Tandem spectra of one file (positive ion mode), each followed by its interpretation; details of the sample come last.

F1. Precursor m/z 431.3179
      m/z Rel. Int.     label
 119.0878        20
 135.1174        18 C10H15+
 145.0999        34
 147.1161        24 C11H15+
 159.1171        19 C12H15+
 239.1788        20 C18H23+
 255.2124        24 C19H27+
 367.2980        29 C26H39O+
 413.3073       100 C27H41O3+
 414.3104        29
ID: Likely CC(CCCC(CO)C(=O)O)C1CCC2C3C(O)CC4CC(O)CCC4(C)C3CC(O)C12C or a close isomer (C27H46O6, [M+H-2H2O]+). Likely class: Steroids and steroid derivatives. RT 5.5 min.
Candidates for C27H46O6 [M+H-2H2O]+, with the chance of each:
0.30 CC(CCCC(CO)C(=O)O)C1CCC2C3C(O)CC4CC(O)CCC4(C)C3CC(O)C12C
0.07 CC(CCC(O)C(C)C(=O)O)C1CCC2C3C(O)CC4CC(O)CCC4(C)C3CC(O)C12C
0.04 CC(CC(O)CC(C)C1CCC2C3C(O)CC4CC(O)CCC4(C)C3CC(O)C12C)C(=O)O
0.59 not listed

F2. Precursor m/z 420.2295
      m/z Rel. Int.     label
 130.0658        14  C9H8N+
 166.0869        24 C9H12NO2+
 180.1028         7 C10H14NO2+
 280.1214         4
 295.1454       100 C18H19N2O2+
 296.1484        20
ID: Best ion formula, uncertain: C25H30N3O3+. RT 5.1 min.

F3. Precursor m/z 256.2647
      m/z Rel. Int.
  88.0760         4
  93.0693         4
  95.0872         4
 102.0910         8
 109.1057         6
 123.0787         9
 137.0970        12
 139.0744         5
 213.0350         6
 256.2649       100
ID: Ion formula C16H34NO+; adduct and structure open. This scan alone may not settle the call. RT 7.8 min.

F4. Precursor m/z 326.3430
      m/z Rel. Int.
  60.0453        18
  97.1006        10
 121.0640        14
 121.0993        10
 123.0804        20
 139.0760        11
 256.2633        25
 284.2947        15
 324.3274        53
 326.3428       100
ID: Best ion formula, uncertain: C21H44NO+. RT 9.4 min.

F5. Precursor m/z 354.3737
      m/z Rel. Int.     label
  88.0762         2
  97.0663         2
 102.0915         3 C5H12NO+
 109.0649         2
 109.1005         2  C8H13+
 181.0841         2
 265.1418         2
 284.2953        46 C18H38NO+
 285.2989         8
 354.3740       100 C23H48NO+ (precursor)
ID: C23H48NO+; most likely C23H47NO as [M+H]+. No structure assigned. RT 9.5 min.
Candidates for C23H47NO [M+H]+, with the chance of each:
0.30 amylamine-C18:0, CCCCCCCCCCCCCCCCCC(=O)NCCCCC
0.14 N-(3-methylbutyl)octadecanamide, CCCCCCCCCCCCCCCCCC(=O)NCCC(C)C
0.05 CCCCCNC(=O)CCCCCCCCCCCCCCC(C)C (in silico)
0.04 CCCCCCCCCCCCCCCCCC(=O)NCC(C)CC (in silico)
0.47 not listed

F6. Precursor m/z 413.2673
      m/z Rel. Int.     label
  95.0870        12  C7H11+
 119.0877        11
 121.1000         9
 123.0813        13 C8H11O+
 139.0758         8 C8H11O2+
 147.1164        12 C11H15+
 179.1419         8 C10H20NaO+
 209.0781        11 C9H14NaO4+
 241.2004         8
 413.2657       100 C24H38NaO4+ (precursor)
ID: Best ion formula, uncertain: C24H38NaO4+. RT 5.5 min.
Candidates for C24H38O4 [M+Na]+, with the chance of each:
0.24 Apocholic acid, CC(CCC(=O)O)C1CCC2=C3CCC4CC(O)CCC4(C)C3CC(O)C21C
0.76 not listed

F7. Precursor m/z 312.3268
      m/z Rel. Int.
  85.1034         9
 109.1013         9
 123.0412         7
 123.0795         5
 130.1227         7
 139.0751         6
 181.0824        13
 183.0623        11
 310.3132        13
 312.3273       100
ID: C20H42NO+; most likely C20H41NO as [M+H]+. No structure assigned. RT 9.5 min.

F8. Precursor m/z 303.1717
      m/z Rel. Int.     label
  81.0714        19
  95.0862        24  C7H11+
 109.1031        12
 119.0852        13  C9H11+
 124.0760        34 C7H10NO+
 137.0962        12 C9H13O+
 161.1305        12
 165.1652        21
 180.1025       100 C10H14NO2+
 181.1059        13
ID: C17H23N2O3+; most likely C17H22N2O3 as [M+H]+. No structure assigned. This scan alone may not settle the call. RT 5.4 min.

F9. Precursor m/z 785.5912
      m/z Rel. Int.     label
 309.2589        45 C23H33+
 310.2617        23
 337.2537        17 C24H33O+
 355.2643        82 C24H35O2+
 356.2675        44
 357.2770        19 C24H37O2+
 373.2748       100 C24H37O3+
 374.2780        50
 391.2851        49 C24H39O4+
 392.2884        20
ID: Best ion formula, uncertain: C48H81O8+. RT 5.7 min.

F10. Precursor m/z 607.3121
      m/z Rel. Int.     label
 148.0764        36 C9H10NO+
 166.0869       100 C9H12NO2+
 167.0904        10
 180.1025        21 C10H14NO2+
 273.1605        23 C16H21N2O2+
 291.1710        32 C16H23N2O3+
 292.1745         7
 303.1707         9 C17H23N2O3+
 357.1462         5 C19H21N2O5+
 482.2282        10 C26H32N3O6+
ID: C33H43N4O7+; most likely C33H42N4O7 as [M+H]+. No structure assigned. RT 4.8 min.

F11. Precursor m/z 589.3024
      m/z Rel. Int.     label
 343.1664        11 C19H23N2O4+
 346.1924        11 C22H24N3O+
 348.2081        22 C22H26N3O+
 392.1978        14 C23H26N3O3+
 406.2124        18 C24H28N3O3+
 421.2365        21
 464.2187       100 C26H30N3O5+
 465.2253        88 C28H33O6+
 466.2304        33
 589.3028        29 C33H41N4O6+ (precursor)
ID: C33H41N4O6+; most likely C33H40N4O6 as [M+H]+. No structure assigned. Likely class: Tetrapyrroles and derivatives. RT 4.7 min.
Candidates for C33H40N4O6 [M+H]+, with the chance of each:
0.13 CC=C1C(=CC2=NC(=Cc3[nH]c(CC4NC(=O)C(CC)=C4C)c(C)c3CCC(=O)O)C(CCC(=O)O)=C2C)NC(=O)C1C (in silico)
0.87 not listed

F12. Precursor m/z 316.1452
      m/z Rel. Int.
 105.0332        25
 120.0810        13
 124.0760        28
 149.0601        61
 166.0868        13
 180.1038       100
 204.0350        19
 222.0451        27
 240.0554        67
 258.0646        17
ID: Fragments with one fitting formula: 120.0810 C8H10N+. No confident formula. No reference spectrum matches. RT 5.3 min.

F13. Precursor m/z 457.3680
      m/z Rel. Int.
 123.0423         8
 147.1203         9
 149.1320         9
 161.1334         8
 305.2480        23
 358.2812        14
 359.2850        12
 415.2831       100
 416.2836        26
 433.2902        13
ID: Best ion formula, uncertain: C30H49O3+. Some main peaks are unassigned, so the spectrum may be mixed. RT 6.0 min.

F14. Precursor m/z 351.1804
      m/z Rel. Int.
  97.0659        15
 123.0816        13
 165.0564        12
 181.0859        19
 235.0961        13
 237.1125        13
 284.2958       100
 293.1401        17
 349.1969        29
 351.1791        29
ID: Best ion formula, uncertain: C17H28NaO6+. This scan alone may not settle the call. RT 9.6 min.

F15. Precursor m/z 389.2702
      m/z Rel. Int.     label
 119.0862        19  C9H11+
 133.1015        21 C10H13+
 145.1021        22 C11H13+
 147.1175        32 C11H15+
 159.1181        32 C12H15+
 161.1331        18 C12H17+
 213.1626        28
 337.2527        24
 355.2639       100
 371.2592        24 C24H35O3+
ID: Ion formula C24H37O4+; adduct and structure open. Likely class: Steroids and steroid derivatives. RT 4.6 min.

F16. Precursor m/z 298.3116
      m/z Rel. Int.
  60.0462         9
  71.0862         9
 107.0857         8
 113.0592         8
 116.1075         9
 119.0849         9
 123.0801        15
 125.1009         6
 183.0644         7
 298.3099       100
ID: C19H40NO+; most likely C19H39NO as [M+H]+. No structure assigned. RT 9.2 min.

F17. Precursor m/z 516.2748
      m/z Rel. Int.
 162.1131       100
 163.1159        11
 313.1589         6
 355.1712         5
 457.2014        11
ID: Neutral losses: C3H9N to 457.2014. Ranked ion formulas (unconfirmed): C24H42N3O7S+ (88% of fragment height). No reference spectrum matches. RT 4.9 min.

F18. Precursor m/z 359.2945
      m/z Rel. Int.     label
  81.0702        39   C6H9+
  95.0844        32
 107.0855        51  C8H11+
 109.1008        53  C8H13+
 121.1017        48  C9H13+
 135.1167       100 C10H15+
 149.1324        68 C11H17+
 163.1470        38
 195.1399        32 C12H19O2+
 359.2944        31 C24H39O2+ (precursor)
ID: [M+H-H2O]+ of C24H40O3; a weak lead is Lithocholic acid, CC(CCC(=O)O)C1CCC2C3CCC4CC(O)CCC4(C)C3CCC12C or something close to it. Likely class: Steroids and steroid derivatives. RT 6.8 min.
Candidates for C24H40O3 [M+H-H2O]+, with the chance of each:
0.47 Lithocholic acid, CC(CCC(=O)O)C1CCC2C3CCC4CC(O)CCC4(C)C3CCC12C
0.04 CC(CCC(=O)O)C1CCC2C3CCC4CCCC(O)C4(C)C3CCC12C
0.03 CC(CCC1CCC2C3CCC4CC(O)CCC4(C)C3CCC12C)C(=O)O
0.46 not listed

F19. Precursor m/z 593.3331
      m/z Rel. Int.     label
 124.0759         7 C7H10NO+
 180.1026       100 C10H14NO2+
 181.1058        12
 303.1714        60 C17H23N2O3+
 304.1747        12
 343.1664        18 C19H23N2O4+
 344.1727        12 C19H24N2O4+•
 468.2501        13 C26H34N3O5+
 469.2530         4
ID: Tentatively Urobilinogen, CCC1=C(C)C(Cc2[nH]c(Cc3[nH]c(CC4NC(=O)C(C)=C4CC)c(C)c3CCC(=O)O)c(CCC(=O)O)c2C)NC1=O (C33H44N4O6, [M+H]+). Likely class: Tetrapyrroles and derivatives. RT 5.3 min.
Candidates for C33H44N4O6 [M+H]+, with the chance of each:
0.65 Urobilinogen, CCC1=C(C)C(Cc2[nH]c(Cc3[nH]c(CC4NC(=O)C(C)=C4CC)c(C)c3CCC(=O)O)c(CCC(=O)O)c2C)NC1=O
0.06 CCC1=C(C)C(Cc2[nH]c(Cc3[nH]c(CC4NC(=O)C(CC)=C4C)c(C)c3CCC(=O)O)c(CCC(=O)O)c2C)NC1=O
0.29 not listed

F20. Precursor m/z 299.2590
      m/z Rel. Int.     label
  67.0540        18   C5H7+
  71.0848        33  C5H11+
  81.0701        77   C6H9+
  93.0707        23   C7H9+
  95.0866        65  C7H11+
 107.0852        30  C8H11+
 109.1016        62  C8H13+
 123.1174        52  C9H15+
 133.1012        36 C10H13+
 141.1280       100 C9H17O+
ID: Tentatively 10-Oxooctadecanoic acid, CCCCCCCCC(=O)CCCCCCCCC(=O)O (C18H34O3, [M+H]+). Likely class: Fatty Acyls. RT 7.3 min.
Candidates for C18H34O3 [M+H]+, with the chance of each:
0.64 10-Oxooctadecanoic acid, CCCCCCCCC(=O)CCCCCCCCC(=O)O
0.36 not listed

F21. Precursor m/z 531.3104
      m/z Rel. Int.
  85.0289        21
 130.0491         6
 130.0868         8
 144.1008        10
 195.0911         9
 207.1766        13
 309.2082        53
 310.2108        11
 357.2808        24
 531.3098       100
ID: Fragments with one fitting formula: 85.0289 C4H5O2+. No confident formula. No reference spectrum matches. RT 5.3 min.

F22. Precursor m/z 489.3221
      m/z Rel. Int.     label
 121.0994        10
 147.1168        11 C11H15+
 159.1174         9 C12H15+
 199.0759        10 C13H11O2+
 201.0923        13 C13H13O2+
 203.1080        19 C13H15O2+
 213.0924        19 C14H13O2+
 355.2647       100 C24H35O2+
 356.2685        21
 373.2756        12 C24H37O3+
ID: Best ion formula, uncertain: C29H45O6+. RT 4.8 min.

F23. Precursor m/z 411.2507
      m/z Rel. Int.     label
 119.0852         6  C9H11+
 123.0792         3 C6H12NaO+
 155.0706         3 C8H11O3+
 173.1346         3
 197.1345         4
 209.0762         3
 215.1815         3 C16H23+
 395.2994         4
 397.3119         3
 411.2506       100 C24H36NaO4+ (precursor)
ID: Best ion formula, uncertain: C24H36NaO4+. This scan alone may not settle the call. RT 5.8 min.

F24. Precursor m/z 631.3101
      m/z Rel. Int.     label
 202.0842        24
 204.0653        18 C11H10NO3+
 205.0711         9
 307.1642        17
 311.1544         8
 325.1522        21
 329.1476       100
 330.1479         8
 341.1527         7
 631.3184        17 C33H44N4NaO7+ (precursor)
ID: Best ion formula, uncertain: C33H44N4NaO7+. Another ion of the same compound would help confirm this. RT 4.6 min.

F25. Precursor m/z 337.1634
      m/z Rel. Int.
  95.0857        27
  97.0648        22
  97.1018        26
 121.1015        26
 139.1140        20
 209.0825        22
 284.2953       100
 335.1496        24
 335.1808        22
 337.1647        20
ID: Fragments with one fitting formula: 121.1015 C9H13+, 97.1018 C7H13+, 95.0857 C7H11+. No confident formula. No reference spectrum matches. RT 9.3 min.

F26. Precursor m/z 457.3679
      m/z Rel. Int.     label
 107.0859        32  C8H11+
 109.1015        31  C8H13+
 121.1014        37  C9H13+
 123.1181        30  C9H15+
 127.1117        32 C8H15O+
 135.1177       100 C10H15+
 149.1329        33 C11H17+
 161.1334        45 C12H17+
 203.1816        40
 219.1756        31 C15H23O+
ID: C30H49O3+; most likely C30H48O3 as [M+H]+. No structure assigned. RT 6.5 min.

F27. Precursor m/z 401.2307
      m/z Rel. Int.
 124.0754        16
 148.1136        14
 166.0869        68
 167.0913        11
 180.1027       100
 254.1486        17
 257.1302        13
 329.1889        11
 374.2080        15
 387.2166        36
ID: Fragments with one fitting formula: 148.1136 C10H14N+. No confident formula. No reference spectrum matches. RT 4.8 min.

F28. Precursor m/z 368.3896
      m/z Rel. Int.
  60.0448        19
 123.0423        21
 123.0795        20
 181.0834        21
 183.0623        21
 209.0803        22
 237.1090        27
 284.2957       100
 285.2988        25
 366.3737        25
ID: Best ion formula, uncertain: C24H50NO+. RT 9.6 min.

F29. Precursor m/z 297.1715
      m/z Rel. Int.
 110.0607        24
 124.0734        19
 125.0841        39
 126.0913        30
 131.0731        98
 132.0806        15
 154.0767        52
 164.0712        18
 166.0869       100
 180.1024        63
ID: Fragments with one fitting formula: 132.0806 C9H10N+. No confident formula. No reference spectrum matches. RT 5.3 min.

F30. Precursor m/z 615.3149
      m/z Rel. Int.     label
 146.0583         6 C7H9NNaO+
 180.1023         6 C10H14NO2+
 202.0847        45 C10H13NNaO2+
 313.1531       100
 314.1555        20
 325.1530        55
 326.1560        10
 367.1621         6
 490.2331        10
 615.3144        48 C33H44N4NaO6+ (precursor)
ID: Tentatively Urobilinogen, CCC1=C(C)C(Cc2[nH]c(Cc3[nH]c(CC4NC(=O)C(C)=C4CC)c(C)c3CCC(=O)O)c(CCC(=O)O)c2C)NC1=O (C33H44N4O6, [M+Na]+). RT 5.3 min.
Candidates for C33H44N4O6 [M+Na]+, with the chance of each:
0.56 Urobilinogen, CCC1=C(C)C(Cc2[nH]c(Cc3[nH]c(CC4NC(=O)C(C)=C4CC)c(C)c3CCC(=O)O)c(CCC(=O)O)c2C)NC1=O
0.16 CCC1=C(C)C(Cc2[nH]c(Cc3[nH]c(CC4NC(=O)C(CC)=C4C)c(C)c3CCC(=O)O)c(CCC(=O)O)c2C)NC1=O
0.28 not listed

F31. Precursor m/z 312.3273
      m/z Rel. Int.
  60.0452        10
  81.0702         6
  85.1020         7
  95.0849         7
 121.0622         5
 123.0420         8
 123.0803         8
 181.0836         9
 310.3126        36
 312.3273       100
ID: C20H42NO+; most likely C20H41NO as [M+H]+. No structure assigned. RT 9.0 min.

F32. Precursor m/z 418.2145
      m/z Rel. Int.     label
 130.0657       100  C9H8N+
 131.0709        12
 133.1019        10 C10H13+
 147.1155        10
 229.1367        20
 289.1553        78 C16H21N2O3+
 290.1581        10
 301.1541        38 C17H21N2O3+
 357.2745        12
 400.1652         9
ID: C25H28N3O3+; most likely C25H27N3O3 as [M+H]+. No structure assigned. RT 5.5 min.

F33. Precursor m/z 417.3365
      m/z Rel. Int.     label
 109.0667        10
 109.1033        11
 113.0595         9 C6H9O2+
 119.0860        13  C9H11+
 123.0826        14
 137.0607       100 C8H9O2+
 138.0643        11
 177.0906        16 C11H13O2+
 191.1111        10
 207.1014        17 C12H15O3+
ID: Best ion formula, uncertain: C27H45O3+. RT 7.2 min.

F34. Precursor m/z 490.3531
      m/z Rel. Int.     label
 145.1018         8 C11H13+
 147.1168         7 C11H15+
 161.1327         6 C12H17+
 199.0769         6 C13H11O2+
 203.1075        17 C13H15O2+
 213.0915        10 C14H13O2+
 245.1544        10 C16H21O2+
 355.2654       100 C24H35O2+
 356.2686        26
 373.2757        12 C24H37O3+
ID: Best ion formula, uncertain: C29H48NO5+. RT 4.7 min.

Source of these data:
Organism: Homo sapiens
Mass spectrometer: maXis
Preparation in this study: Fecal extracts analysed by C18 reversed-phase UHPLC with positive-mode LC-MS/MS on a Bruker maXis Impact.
Material: feces
Treatment: ketone supplementation with ketogenic diet
Method: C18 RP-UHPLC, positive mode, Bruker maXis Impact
Time: post supplementation
Study: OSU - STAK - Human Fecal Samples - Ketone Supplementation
Tags: fecal, ketone, human
